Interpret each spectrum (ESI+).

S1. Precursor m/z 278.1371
278.137 100 precursor
151.038 48 C8H7O3+
110.096 30 C7H12N+
93.072 10
91.056 7
177.052 6
117.069 5 C9H9+
Assignment: [M+H]+ of C15H19NO4; best candidate, uncertain: Convolidine, COc1cc(C(=O)OC2CC3CCC(C2)N3)ccc1O. Likely class: Benzene and substituted derivatives. Confidence 0.59. Eluted at 2.2 min.
Structure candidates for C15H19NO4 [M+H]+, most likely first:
- 59% Convolidine, COc1cc(C(=O)OC2CC3CCC(C2)N3)ccc1O
- 41% not listed

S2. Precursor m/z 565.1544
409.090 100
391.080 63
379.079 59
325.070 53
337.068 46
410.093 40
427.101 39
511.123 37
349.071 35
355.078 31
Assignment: Ion formula C26H29O14+; adduct and structure open. Eluted at 2.5 min.

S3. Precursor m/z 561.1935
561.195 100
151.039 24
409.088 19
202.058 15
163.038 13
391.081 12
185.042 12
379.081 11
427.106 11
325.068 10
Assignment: Ion formula C26H34NaO12+; adduct and structure open. A better scan would help confirm this. Eluted at 2.6 min.

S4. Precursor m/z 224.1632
124.113 100 C8H14N+
224.163 42 precursor
91.056 22
140.108 15 C8H14NO+
93.071 11
125.116 7
141.109 6
109.100 5 C8H13+
Assignment: [M+H]+ of C13H21NO2; best candidate, uncertain: Tropigline, CC=C(C)C(=O)OC1CC2CCC(C1)N2C. Likely class: Tropane alkaloids. Confidence 0.58. Eluted at 2.9 min.
Structure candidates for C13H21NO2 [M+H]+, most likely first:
- 58% Tropigline, CC=C(C)C(=O)OC1CC2CCC(C1)N2C
- 5% CC=C(C)C(=O)OC12CCCC(CC1)N2C
- 37% not listed

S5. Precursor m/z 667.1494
287.053 100 C15H11O6+
288.057 22
289.068 14
153.017 4
163.040 4
Assignment: [M+H]+ of C29H30O18; a weak lead is Luteolin 7-O-(2-apiosyl-6-malonyl)-glucoside, O=C(O)CC(=O)OCC1OC(Oc2cc(O)c3c(=O)cc(-c4ccc(O)c(O)c4)oc3c2)C(OC2OCC(O)(CO)C2O)C(O)C1O or something close to it. Likely class: Flavonoids. Confidence 0.51. Eluted at 3.0 min.
Structure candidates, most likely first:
- 32% Luteolin 7-O-(2-apiosyl-6-malonyl)-glucoside, O=C(O)CC(=O)OCC1OC(Oc2cc(O)c3c(=O)cc(-c4ccc(O)c(O)c4)oc3c2)C(OC2OCC(O)(CO)C2O)C(O)C1O as [M+H]+
- 8% Cyanidin 3-(6''-malonylsambubioside), O=C(O)CC(=O)OCC1OC(Oc2cc3c(O)cc(O)cc3[o+]c2-c2ccc(O)c(O)c2)C(OC2OCC(O)C(O)C2O)C(O)C1O as [M]+
- 60% not listed

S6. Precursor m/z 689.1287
287.053 100
309.033 44
603.128 17 C26H28NaO15+
689.130 17 precursor
288.057 14
343.011 13
361.025 12
310.041 9
385.075 7
379.030 7
Assignment: [M+Na]+ of C29H30O18; a weak lead is Luteolin 7-O-(2-apiosyl-6-malonyl)-glucoside, O=C(O)CC(=O)OCC1OC(Oc2cc(O)c3c(=O)cc(-c4ccc(O)c(O)c4)oc3c2)C(OC2OCC(O)(CO)C2O)C(O)C1O or something close to it. Likely class: Flavonoids. Confidence 0.52. Eluted at 3.1 min.
Structure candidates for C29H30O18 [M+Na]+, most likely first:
- 21% Luteolin 7-O-(2-apiosyl-6-malonyl)-glucoside, O=C(O)CC(=O)OCC1OC(Oc2cc(O)c3c(=O)cc(-c4ccc(O)c(O)c4)oc3c2)C(OC2OCC(O)(CO)C2O)C(O)C1O
- 79% not listed

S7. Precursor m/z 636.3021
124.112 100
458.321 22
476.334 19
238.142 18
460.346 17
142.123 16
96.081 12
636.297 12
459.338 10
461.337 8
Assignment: Candidate ion formulas, none certain: C27H51NNaO12S+ (94% of fragment height). By mass alone: 124.112 C8H14N+, 96.081 C6H10N+. Eluted at 3.2 min.

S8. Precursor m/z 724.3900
124.113 100 C8H14N+
458.325 50 C28H44NO4+
724.389 24 precursor
459.327 22
476.333 10
142.122 10 C8H16NO+
460.339 8
96.081 7 C6H10N+
125.117 7
238.142 6
Assignment: Ion formula probably C37H58NO13+. Confidence 0.58. Eluted at 3.3 min.

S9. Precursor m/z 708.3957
124.113 100 C8H14N+
442.331 71 C28H44NO3+
443.331 26
708.396 23 precursor
444.342 22
142.123 15 C8H16NO+
238.141 14
125.115 13
96.081 10 C6H10N+
460.339 9
Assignment: Ion formula probably C37H58NO12+. Confidence 0.54. Eluted at 3.9 min.

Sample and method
Species: Capsicum annuum
Instrument: maXis
Material: stem
Method: maXis QTOF, C18, positive mode
Dataset: 3D Nightshade MaXis
